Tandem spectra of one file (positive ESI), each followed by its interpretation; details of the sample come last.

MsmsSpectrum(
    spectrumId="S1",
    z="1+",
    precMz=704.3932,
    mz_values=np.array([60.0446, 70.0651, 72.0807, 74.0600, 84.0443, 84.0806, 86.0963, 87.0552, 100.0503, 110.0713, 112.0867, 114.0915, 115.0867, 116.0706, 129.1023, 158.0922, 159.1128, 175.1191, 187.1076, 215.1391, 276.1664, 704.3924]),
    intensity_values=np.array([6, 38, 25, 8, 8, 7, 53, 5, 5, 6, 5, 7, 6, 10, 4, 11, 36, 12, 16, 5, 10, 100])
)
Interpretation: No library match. Ranked ion formulas (unconfirmed): C28H58N5O15+ (100% of fragment height). Small ions: 159.1128 C7H15N2O2+, 158.0922 C6H12N3O2+, 129.1023 C6H13N2O+, 116.0706 C5H10NO2+, 115.0867 C5H11N2O+, 114.0915 C6H12NO+, 112.0867 C5H10N3+, 110.0713 C5H8N3+, 100.0503 C3H6N3O+, 87.0552 C3H7N2O+, 86.0963 C5H12N+, 84.0806 C5H10N+, 84.0443 C4H6NO+, 74.0600 C3H8NO+, 72.0807 C4H10N+, 70.0651 C4H8N+, 60.0446 C2H6NO+. RT = 3.3 min

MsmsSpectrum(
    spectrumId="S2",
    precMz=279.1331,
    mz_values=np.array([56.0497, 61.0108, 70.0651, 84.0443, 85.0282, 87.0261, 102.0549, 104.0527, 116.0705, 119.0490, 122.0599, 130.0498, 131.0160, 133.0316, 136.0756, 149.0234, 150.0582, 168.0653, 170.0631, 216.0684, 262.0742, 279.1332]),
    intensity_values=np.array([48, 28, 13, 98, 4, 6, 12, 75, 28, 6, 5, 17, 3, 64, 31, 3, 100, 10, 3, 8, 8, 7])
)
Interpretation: Best ion formula, uncertain: C14H19N2O4+. A better scan would help confirm this. RT = 1.4 min

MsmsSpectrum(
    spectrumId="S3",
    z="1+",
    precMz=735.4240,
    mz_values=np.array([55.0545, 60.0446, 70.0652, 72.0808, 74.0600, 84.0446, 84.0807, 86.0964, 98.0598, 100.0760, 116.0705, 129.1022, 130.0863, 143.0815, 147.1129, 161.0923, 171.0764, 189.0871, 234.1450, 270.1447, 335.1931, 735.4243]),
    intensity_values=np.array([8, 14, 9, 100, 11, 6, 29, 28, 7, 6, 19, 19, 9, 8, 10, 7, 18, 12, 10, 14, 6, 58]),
    label=["C4H7+", "C2H6NO+", "C4H8N+", "C4H10N+", "C3H8NO+", "C4H6NO+", "C5H10N+", "C5H12N+", "C5H8NO+", "C5H10NO+", "C5H10NO2+", "C6H13N2O+", "C6H12NO2+", "C6H11N2O2+", "C6H15N2O2+", "C6H13N2O3+", "C7H11N2O3+", "C7H13N2O4+", "C9H20N3O4+", "C12H20N3O4+", "", "C31H59N8O12+ (precursor)"]
)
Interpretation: Best ion formula, uncertain: C31H59N8O12+. RT = 3.2 min

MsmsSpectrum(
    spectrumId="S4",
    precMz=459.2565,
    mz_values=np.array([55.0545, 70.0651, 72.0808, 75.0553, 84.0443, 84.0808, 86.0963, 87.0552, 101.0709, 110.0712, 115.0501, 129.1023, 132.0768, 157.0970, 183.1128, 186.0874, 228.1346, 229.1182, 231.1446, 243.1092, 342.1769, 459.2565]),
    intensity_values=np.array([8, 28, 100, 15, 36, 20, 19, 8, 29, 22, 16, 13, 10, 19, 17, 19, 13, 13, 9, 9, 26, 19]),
    label=["C4H7+", "C4H8N+", "C4H10N+", "C2H7N2O+", "C4H6NO+", "C5H10N+", "C5H12N+", "C3H7N2O+", "C4H9N2O+", "C5H8N3+", "C4H7N2O2+", "C6H13N2O+", "C4H10N3O2+", "C7H13N2O2+", "C9H15N2O2+", "C7H12N3O3+", "C10H18N3O3+", "C10H17N2O4+", "C9H19N4O3+", "C9H15N4O4+", "C14H24N5O5+ (loss of C5H11NO2)", "C19H35N6O7+ (precursor)"]
)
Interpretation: Likely formula C19H34N6O7 ([M+H]+, ion C19H35N6O7+). RT = 3.0 min.
Chance of each structure for C19H34N6O7 [M+H]+: CC(C)C(N)C(=O)NCC(=O)NCC(=O)NC(CCC(N)=O)C(=O)NC(C(=O)O)C(C)C (in silico) 0.20 | other 0.80

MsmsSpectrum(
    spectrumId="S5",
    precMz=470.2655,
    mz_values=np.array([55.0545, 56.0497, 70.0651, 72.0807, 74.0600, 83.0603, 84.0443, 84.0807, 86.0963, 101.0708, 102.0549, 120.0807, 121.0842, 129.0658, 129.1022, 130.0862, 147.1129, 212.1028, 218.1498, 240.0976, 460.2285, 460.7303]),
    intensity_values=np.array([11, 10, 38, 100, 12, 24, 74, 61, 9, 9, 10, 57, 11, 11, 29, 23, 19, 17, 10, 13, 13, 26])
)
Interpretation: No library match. Formula: undetermined. Small ions: 147.1129 C6H15N2O2+, 130.0862 C6H12NO2+, 129.1022 C6H13N2O+, 129.0658 C5H9N2O2+, 120.0807 C8H10N+, 102.0549 C4H8NO2+, 101.0708 C4H9N2O+, 86.0963 C5H12N+, 84.0807 C5H10N+, 84.0443 C4H6NO+, 83.0603 C4H7N2+, 74.0600 C3H8NO+, 72.0807 C4H10N+, 70.0651 C4H8N+, 56.0497 C3H6N+, 55.0545 C4H7+. RT = 3.5 min

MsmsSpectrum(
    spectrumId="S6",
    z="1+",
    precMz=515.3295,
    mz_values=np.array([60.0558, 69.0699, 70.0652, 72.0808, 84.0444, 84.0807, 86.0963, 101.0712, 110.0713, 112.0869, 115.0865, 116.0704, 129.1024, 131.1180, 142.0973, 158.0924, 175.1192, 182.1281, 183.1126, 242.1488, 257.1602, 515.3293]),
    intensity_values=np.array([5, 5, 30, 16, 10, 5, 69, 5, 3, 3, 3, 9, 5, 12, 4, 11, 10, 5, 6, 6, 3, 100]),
    label=["", "C5H9+", "C4H8N+", "C4H10N+", "C4H6NO+", "C5H10N+", "C5H12N+", "C4H9N2O+", "C5H8N3+", "C5H10N3+", "C5H11N2O+", "C5H10NO2+", "C6H13N2O+", "C6H15N2O+", "C6H12N3O+", "C6H12N3O2+", "C6H15N4O2+", "C9H16N3O+", "C9H15N2O2+", "", "C11H21N4O3+", "C22H43N8O6+ (precursor)"]
)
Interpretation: Best ion formula, uncertain: C22H43N8O6+. RT = 3.0 min

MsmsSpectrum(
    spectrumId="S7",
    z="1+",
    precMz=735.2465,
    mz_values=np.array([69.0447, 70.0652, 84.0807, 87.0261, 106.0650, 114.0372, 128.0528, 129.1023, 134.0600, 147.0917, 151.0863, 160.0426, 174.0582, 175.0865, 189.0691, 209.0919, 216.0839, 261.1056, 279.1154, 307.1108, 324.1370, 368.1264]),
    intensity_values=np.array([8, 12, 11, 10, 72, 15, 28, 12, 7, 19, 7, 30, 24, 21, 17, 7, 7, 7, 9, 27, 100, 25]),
    label=["C3H5N2+", "C4H8N+", "C5H10N+", "C4H7S+", "C7H8N+", "C5H8NS+", "C6H10NS+", "C6H13N2O+", "C8H8NO+", "C9H11N2+", "C8H11N2O+", "C6H10NO2S+", "C7H12NO2S+", "C10H11N2O+", "", "C10H13N2O3+", "C13H14NS+", "C14H17N2OS+", "C14H19N2O2S+", "", "", ""]
)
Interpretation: Best ion formula, uncertain: C32H43N6O10S2+. RT = 3.3 min.
Chance of each structure for C16H21N3O5S [2M+H]+: CC1(C)SC(C(NC(=O)C(N)c2ccccc2)C(=O)O)NC1C(=O)O 0.30 | other 0.70

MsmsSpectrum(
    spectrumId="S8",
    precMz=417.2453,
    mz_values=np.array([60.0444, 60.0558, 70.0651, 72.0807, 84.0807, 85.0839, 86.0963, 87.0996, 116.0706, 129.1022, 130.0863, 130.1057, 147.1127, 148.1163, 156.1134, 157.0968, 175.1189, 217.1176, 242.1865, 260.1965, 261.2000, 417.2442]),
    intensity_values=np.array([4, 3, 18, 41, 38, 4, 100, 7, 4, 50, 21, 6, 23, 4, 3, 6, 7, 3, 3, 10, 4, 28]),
    label=["", "", "C4H8N+", "C4H10N+", "C5H10N+", "", "C5H12N+", "", "", "C6H13N2O+", "C6H12NO2+", "", "C6H15N2O2+", "", "", "C7H13N2O2+", "C6H15N4O2+", "", "", "C12H26N3O3+ (loss of C5H7N3O3)", "", "C17H33N6O6+ (precursor)"]
)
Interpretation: Likely formula C17H32N6O6 ([M+H]+, ion C17H33N6O6+). Class: Polypeptides. RT = 2.9 min.
Chance of each structure for C17H32N6O6 [M+H]+: glutamylisoleucylarginine, CCC(C)C(NC(=O)C(N)CCC(=O)O)C(=O)NC(CCCN=C(N)N)C(=O)O 0.30 | glutamylleucylarginine, CC(C)CC(NC(=O)C(N)CCC(=O)O)C(=O)NC(CCCN=C(N)N)C(=O)O 0.03 | other 0.67

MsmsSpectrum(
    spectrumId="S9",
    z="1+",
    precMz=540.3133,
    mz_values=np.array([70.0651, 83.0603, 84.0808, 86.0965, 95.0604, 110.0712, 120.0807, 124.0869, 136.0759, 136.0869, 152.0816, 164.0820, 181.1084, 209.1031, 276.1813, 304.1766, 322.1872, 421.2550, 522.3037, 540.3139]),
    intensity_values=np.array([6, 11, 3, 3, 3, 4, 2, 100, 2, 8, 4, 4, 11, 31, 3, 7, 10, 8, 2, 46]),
    label=["C4H8N+", "C4H7N2+", "", "", "", "C5H8N3+", "", "C6H10N3+", "", "C7H10N3+", "C7H10N3O+", "C8H10N3O+", "C8H13N4O+", "C9H13N4O2+", "", "C15H22N5O2+", "C15H24N5O3+", "C20H33N6O4+ (loss of C4H9NO3)", "", "C24H42N7O7+ (precursor)"]
)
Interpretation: Likely formula C24H41N7O7 ([M+H]+, ion C24H42N7O7+). Class: Polypeptides. RT = 3.3 min

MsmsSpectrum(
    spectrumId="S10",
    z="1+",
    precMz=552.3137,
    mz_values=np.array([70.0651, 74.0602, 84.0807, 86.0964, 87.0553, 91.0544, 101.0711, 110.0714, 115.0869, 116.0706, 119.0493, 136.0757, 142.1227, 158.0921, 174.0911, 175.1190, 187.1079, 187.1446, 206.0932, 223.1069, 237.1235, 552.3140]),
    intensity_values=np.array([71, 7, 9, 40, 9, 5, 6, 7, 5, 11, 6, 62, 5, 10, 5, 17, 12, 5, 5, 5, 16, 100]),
    label=["C4H8N+", "C3H8NO+", "C5H10N+", "C5H12N+", "C3H7N2O+", "C7H7+", "C4H9N2O+", "C5H8N3+", "C5H11N2O+", "C5H10NO2+", "C8H7O+", "C8H10NO+", "C8H16NO+", "C6H12N3O2+", "C11H12NO+", "C6H15N4O2+", "C8H15N2O3+", "C9H19N2O2+", "C10H12N3O2+", "C11H15N2O3+", "C12H17N2O3+", "C25H42N7O7+ (precursor)"]
)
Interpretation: Likely formula C25H41N7O7 ([M+H]+, ion C25H42N7O7+). RT = 3.0 min

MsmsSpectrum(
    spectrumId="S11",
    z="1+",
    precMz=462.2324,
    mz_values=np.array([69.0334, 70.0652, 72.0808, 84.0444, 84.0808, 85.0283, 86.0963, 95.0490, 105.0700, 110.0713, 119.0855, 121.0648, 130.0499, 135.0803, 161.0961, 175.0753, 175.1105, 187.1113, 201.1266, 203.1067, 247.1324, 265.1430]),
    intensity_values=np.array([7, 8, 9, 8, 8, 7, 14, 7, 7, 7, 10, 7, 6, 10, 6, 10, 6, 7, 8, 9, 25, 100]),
    label=["C4H5O+", "", "", "", "", "C4H5O2+", "", "C6H7O+", "C8H9+", "", "C9H11+", "C8H9O+", "", "C9H11O+", "C11H13O+", "C11H11O2+", "", "C13H15O+", "C14H17O+", "C13H15O2+", "C15H19O3+", "C15H21O4+ (loss of C6H15NO6)"]
)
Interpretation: Tentatively dihydrophaseic acid 4-O-glucoside, CC(C=CC1(O)C2(C)COC1(C)CC(OC1OC(CO)C(O)C(O)C1O)C2)=CC(=O)O or a related isomer (C21H32O10, [M+NH4]+). RT = 3.4 min.
Chance of each structure for C21H32O10 [M+NH4]+: dihydrophaseic acid 4-O-glucoside, CC(C=CC1(O)C2(C)COC1(C)CC(OC1OC(CO)C(O)C(O)C1O)C2)=CC(=O)O 0.60 | CC1C2(OC3OC(CO)C(O)C(O)C3O)CC34CC(=O)OC3(CC(O)C4C)C1(C)CO2 0.07 | CC(C=CC1(O)C2(C)COC1(C)CC(O)C2)=CC(=O)OC1OC(CO)C(O)C(O)C1O 0.06 | other 0.27

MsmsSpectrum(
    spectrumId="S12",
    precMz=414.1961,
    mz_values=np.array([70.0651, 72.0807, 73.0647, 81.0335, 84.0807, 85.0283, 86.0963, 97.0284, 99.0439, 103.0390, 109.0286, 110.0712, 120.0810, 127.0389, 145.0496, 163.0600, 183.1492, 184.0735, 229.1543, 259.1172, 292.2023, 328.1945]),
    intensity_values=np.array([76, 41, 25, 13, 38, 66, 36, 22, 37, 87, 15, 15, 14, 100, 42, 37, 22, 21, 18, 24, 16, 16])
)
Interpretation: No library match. Formula: undetermined. Small ions: 163.0600 C6H11O5+, 145.0496 C6H9O4+, 127.0389 C6H7O3+, 120.0810 C8H10N+, 110.0712 C5H8N3+, 109.0286 C6H5O2+, 103.0390 C4H7O3+, 99.0439 C5H7O2+, 97.0284 C5H5O2+, 86.0963 C5H12N+, 85.0283 C4H5O2+, 84.0807 C5H10N+, 81.0335 C5H5O+, 73.0647 C4H9O+, 72.0807 C4H10N+, 70.0651 C4H8N+. RT = 3.5 min

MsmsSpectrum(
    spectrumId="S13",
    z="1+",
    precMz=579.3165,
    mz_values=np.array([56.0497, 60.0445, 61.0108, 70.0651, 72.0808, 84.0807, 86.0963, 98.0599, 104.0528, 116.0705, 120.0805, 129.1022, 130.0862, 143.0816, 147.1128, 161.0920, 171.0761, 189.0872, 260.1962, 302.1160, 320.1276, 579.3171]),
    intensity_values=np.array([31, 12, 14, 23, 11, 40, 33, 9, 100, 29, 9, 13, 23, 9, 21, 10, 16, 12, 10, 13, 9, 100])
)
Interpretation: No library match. Formula: undetermined. Small ions: 171.0761 C7H11N2O3+, 161.0920 C6H13N2O3+, 147.1128 C6H15N2O2+, 143.0816 C6H11N2O2+, 130.0862 C6H12NO2+, 129.1022 C6H13N2O+, 120.0805 C8H10N+, 116.0705 C5H10NO2+, 98.0599 C5H8NO+, 86.0963 C5H12N+, 84.0807 C5H10N+, 72.0808 C4H10N+, 70.0651 C4H8N+, 60.0445 C2H6NO+, 56.0497 C3H6N+. RT = 3.1 min

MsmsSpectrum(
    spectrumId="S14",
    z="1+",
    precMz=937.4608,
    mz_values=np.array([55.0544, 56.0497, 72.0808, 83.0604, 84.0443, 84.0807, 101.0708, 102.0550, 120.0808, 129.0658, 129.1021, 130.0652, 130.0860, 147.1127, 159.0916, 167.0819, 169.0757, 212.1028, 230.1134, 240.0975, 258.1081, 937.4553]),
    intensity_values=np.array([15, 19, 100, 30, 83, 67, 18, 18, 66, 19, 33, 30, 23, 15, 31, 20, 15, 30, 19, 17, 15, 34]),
    label=["C4H7+", "C3H6N+", "C4H10N+", "C4H7N2+", "C4H6NO+", "C5H10N+", "C4H9N2O+", "C4H8NO2+", "C8H10N+", "C5H9N2O2+", "C6H13N2O+", "C9H8N+", "C6H12NO2+", "C6H15N2O2+", "C10H11N2+", "C8H11N2O2+", "C11H9N2+", "C9H14N3O3+", "C9H16N3O4+", "C10H14N3O4+", "C10H16N3O5+", "C53H61N8O8+ (precursor)"]
)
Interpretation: Best ion formula, uncertain: C53H61N8O8+. RT = 3.5 min

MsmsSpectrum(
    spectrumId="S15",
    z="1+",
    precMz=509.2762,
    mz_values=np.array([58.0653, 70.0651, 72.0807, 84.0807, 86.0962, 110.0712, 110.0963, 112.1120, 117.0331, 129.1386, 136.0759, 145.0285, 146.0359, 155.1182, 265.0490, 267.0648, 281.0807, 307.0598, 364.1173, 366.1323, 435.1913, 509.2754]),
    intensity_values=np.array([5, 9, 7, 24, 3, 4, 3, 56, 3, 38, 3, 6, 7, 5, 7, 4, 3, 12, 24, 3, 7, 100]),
    label=["C3H8N+", "C4H8N+", "C4H10N+", "C5H10N+", "C5H12N+", "C5H8N3+", "C7H12N+", "C7H14N+", "C8H5O+", "C7H17N2+", "C8H10NO+", "C9H5O2+", "C9H6O2+•", "C8H15N2O+", "C16H9O4+", "C16H11O4+", "C17H13O4+", "C18H11O5+", "C21H18NO5+ (loss of C7H19N3)", "", "C25H27N2O5+ (loss of C3H10N2)", "C28H37N4O5+ (precursor)"]
)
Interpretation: Best ion formula, uncertain: C28H37N4O5+. RT = 3.0 min

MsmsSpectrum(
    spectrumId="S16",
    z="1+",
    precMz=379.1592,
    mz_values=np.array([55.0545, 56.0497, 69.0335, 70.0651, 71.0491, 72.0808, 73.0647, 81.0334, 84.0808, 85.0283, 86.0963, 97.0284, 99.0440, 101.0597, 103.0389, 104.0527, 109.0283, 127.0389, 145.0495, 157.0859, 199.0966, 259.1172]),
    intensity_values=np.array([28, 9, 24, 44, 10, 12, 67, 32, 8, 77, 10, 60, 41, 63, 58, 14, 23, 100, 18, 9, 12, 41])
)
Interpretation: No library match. Formula: undetermined. Precursor loses C6H12O6 to 199.0966, C12H20O10 to 55.0545. Small ions: 157.0859 C8H13O3+, 145.0495 C6H9O4+, 127.0389 C6H7O3+, 109.0283 C6H5O2+, 103.0389 C4H7O3+, 101.0597 C5H9O2+, 99.0440 C5H7O2+, 97.0284 C5H5O2+, 86.0963 C5H12N+, 85.0283 C4H5O2+, 84.0808 C5H10N+, 81.0334 C5H5O+, 73.0647 C4H9O+, 72.0808 C4H10N+, 71.0491 C4H7O+, 70.0651 C4H8N+, 69.0335 C4H5O+, 56.0497 C3H6N+, 55.0545 C4H7+. RT = 3.5 min

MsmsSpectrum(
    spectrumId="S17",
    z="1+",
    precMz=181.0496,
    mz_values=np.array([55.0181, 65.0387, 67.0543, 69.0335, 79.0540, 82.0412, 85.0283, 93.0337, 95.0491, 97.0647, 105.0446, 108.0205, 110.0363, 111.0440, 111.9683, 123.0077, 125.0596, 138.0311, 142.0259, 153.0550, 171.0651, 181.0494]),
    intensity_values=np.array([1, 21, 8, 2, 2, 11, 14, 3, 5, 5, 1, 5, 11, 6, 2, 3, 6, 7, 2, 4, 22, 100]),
    label=["C3H3O+ (loss of C6H6O3)", "C5H5+ (loss of C4H4O4)", "C5H7+ (loss of C4H2O4)", "C4H5O+ (loss of C5H4O3)", "C6H7+ (loss of C3H2O4)", "", "C4H5O2+ (loss of C5H4O2)", "C6H5O+ (loss of C3H4O3)", "C6H7O+ (loss of C3H2O3)", "C6H9O+ (loss of C3O3)", "", "C6H4O2+•", "C6H6O2+•", "C6H7O2+ (loss of C3H2O2)", "", "", "C7H9O2+ (loss of C2O2)", "C7H6O3+•", "C6H6O4+•", "C8H9O3+ (loss of CO)", "", "C9H9O4+ (precursor)"]
)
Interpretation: [M+H-H2O]+ of C9H10O5, probably Syringic acid, COc1cc(C(=O)O)cc(OC)c1O. Class: Benzene and substituted derivatives. RT = 3.2 min.
Chance of each structure for C9H10O5 [M+H-H2O]+: Syringic acid, COc1cc(C(=O)O)cc(OC)c1O 0.73 | 3-Hydroxy-4,5-dimethoxybenzoic acid, COc1cc(C(=O)O)cc(O)c1OC 0.05 | other 0.22

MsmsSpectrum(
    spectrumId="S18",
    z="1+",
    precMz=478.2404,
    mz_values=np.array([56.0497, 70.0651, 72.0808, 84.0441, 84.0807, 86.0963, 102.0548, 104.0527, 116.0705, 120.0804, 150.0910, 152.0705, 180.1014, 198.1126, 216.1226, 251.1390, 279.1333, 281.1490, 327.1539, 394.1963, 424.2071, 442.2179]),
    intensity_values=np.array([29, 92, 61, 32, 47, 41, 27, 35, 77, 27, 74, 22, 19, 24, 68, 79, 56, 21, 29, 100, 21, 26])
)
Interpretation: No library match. Formula: undetermined. Small ions: 152.0705 C8H10NO2+, 150.0910 C9H12NO+, 120.0804 C8H10N+, 116.0705 C5H10NO2+, 102.0548 C4H8NO2+, 86.0963 C5H12N+, 84.0807 C5H10N+, 84.0441 C4H6NO+, 72.0808 C4H10N+, 70.0651 C4H8N+, 56.0497 C3H6N+. RT = 2.8 min

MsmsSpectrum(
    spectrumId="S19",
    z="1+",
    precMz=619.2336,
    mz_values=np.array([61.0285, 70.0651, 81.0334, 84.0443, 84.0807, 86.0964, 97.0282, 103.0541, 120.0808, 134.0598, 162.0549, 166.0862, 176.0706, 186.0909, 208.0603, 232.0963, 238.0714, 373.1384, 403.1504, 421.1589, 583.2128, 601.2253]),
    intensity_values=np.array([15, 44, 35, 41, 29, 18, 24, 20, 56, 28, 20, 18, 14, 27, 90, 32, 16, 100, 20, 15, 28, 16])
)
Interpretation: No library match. Formula: undetermined. Precursor loses 2 H2O to 583.2128. Small ions: 120.0808 C8H10N+, 103.0541 C8H7+, 97.0282 C5H5O2+, 86.0964 C5H12N+, 84.0807 C5H10N+, 84.0443 C4H6NO+, 81.0334 C5H5O+, 70.0651 C4H8N+, 61.0285 C2H5O2+. RT = 3.4 min

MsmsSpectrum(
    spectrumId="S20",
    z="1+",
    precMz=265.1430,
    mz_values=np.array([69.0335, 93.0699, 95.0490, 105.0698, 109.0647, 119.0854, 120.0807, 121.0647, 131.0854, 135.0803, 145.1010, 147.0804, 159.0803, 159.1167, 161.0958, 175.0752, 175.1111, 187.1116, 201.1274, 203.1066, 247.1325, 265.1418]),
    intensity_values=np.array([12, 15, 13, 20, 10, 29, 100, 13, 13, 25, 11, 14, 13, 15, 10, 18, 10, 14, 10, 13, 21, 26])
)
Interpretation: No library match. Formula: undetermined. Precursor loses H2O to 247.1325, C6H10O4 to 119.0854. Small ions: 159.1167 C12H15+, 145.1010 C11H13+, 135.0803 C9H11O+, 131.0854 C10H11+, 121.0647 C8H9O+, 120.0807 C8H10N+, 119.0854 C9H11+, 109.0647 C7H9O+, 105.0698 C8H9+, 95.0490 C6H7O+, 93.0699 C7H9+, 69.0335 C4H5O+. RT = 3.4 min

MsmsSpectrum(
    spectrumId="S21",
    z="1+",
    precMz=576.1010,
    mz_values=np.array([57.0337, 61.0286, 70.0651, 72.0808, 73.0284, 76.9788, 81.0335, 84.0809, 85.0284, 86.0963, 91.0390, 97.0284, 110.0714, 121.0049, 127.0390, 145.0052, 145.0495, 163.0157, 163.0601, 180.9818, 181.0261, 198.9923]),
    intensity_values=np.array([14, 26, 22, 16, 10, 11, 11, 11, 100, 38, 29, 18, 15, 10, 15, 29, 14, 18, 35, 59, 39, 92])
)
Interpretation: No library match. Formula: undetermined. Small ions: 163.0601 C6H11O5+, 145.0495 C6H9O4+, 127.0390 C6H7O3+, 110.0714 C5H8N3+, 97.0284 C5H5O2+, 91.0390 C3H7O3+, 86.0963 C5H12N+, 85.0284 C4H5O2+, 84.0809 C5H10N+, 81.0335 C5H5O+, 73.0284 C3H5O2+, 72.0808 C4H10N+, 70.0651 C4H8N+, 61.0286 C2H5O2+, 57.0337 C3H5O+. RT = 3.6 min

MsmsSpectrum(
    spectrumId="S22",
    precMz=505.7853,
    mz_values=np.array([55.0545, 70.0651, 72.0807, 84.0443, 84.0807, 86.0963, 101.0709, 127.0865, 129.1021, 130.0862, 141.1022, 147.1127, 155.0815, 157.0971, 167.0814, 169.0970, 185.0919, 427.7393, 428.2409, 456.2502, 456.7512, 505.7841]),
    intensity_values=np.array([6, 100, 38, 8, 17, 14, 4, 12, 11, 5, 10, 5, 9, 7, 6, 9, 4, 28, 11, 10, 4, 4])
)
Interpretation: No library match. Formula: undetermined. Precursor loses C6H6 to 427.7393. Small ions: 169.0970 C8H13N2O2+, 167.0814 C8H11N2O2+, 157.0971 C7H13N2O2+, 155.0815 C7H11N2O2+, 141.1022 C7H13N2O+, 130.0862 C6H12NO2+, 129.1021 C6H13N2O+, 127.0865 C6H11N2O+, 86.0963 C5H12N+, 84.0807 C5H10N+, 84.0443 C4H6NO+, 72.0807 C4H10N+, 70.0651 C4H8N+, 55.0545 C4H7+. RT = 3.3 min

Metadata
Species: Mus musculus
MS platform: Q Exactive
Extract: 70% methanol
Material: cecum
Project: BAAT knockout mouse metabolome
